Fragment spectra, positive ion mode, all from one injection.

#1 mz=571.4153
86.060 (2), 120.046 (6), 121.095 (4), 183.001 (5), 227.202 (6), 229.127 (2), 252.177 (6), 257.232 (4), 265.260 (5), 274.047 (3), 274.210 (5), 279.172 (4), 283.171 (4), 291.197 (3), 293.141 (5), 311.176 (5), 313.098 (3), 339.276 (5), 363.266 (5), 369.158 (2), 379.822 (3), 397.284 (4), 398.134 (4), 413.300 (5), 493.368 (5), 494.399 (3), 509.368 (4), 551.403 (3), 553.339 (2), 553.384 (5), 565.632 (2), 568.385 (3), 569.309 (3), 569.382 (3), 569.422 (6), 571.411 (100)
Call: Precursor loses C6H6 to 493.368. By mass alone: 86.060 C4H8NO+. Observed at 8.3 min.

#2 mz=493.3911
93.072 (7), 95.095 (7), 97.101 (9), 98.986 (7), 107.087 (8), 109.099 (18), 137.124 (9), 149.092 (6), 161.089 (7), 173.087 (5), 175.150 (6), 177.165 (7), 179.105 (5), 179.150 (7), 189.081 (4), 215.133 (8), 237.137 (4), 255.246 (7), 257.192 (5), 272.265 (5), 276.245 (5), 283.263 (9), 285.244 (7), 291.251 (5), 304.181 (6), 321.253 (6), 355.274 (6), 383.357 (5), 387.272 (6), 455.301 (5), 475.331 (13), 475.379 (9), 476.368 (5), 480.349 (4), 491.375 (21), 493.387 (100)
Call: Precursor loses NH3 to 476.368, H2O to 475.379. By mass alone: 107.087 C8H11+, 97.101 C7H13+, 93.072 C7H9+. Observed at 8.3 min.

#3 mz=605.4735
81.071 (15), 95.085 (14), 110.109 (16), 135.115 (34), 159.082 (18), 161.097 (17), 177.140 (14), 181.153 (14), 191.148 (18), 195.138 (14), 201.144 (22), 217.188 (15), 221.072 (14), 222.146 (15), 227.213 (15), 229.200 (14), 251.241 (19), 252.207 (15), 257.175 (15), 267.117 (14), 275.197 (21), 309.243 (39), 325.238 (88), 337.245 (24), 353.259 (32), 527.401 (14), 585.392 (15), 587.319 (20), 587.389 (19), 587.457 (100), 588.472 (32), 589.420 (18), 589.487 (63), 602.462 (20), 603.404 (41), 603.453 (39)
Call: Tentative composition C32H65N2O8+. Another ion of the same compound would help confirm this. Observed at 8.3 min.
Peak assignments: 81.071 C6H9+; 95.085 C7H11+; 135.115 C10H15+; 159.082 C11H11O+; 161.097 C11H13O+; 177.140 C11H17N2+; 195.138 C12H19O2+; 227.213 C13H27N2O+; 257.175 C14H25O4+; 275.197 C13H27N2O4+; 309.243 C19H33O3+; 325.238 C19H33O4+; 527.401 C29H55N2O6+ loss of C3H10O2; 587.457 C32H63N2O7+ loss of H2O

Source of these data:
Sample origin: Homo sapiens
Acquired on: maXis
Study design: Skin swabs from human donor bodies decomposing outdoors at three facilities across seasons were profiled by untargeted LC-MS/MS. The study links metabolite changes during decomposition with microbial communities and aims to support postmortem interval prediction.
Material: skin swab
Clinical group: deceased
Method: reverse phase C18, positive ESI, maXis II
Extract: 80% methanol
Treatment: decomposition of donor body outdoors
Study: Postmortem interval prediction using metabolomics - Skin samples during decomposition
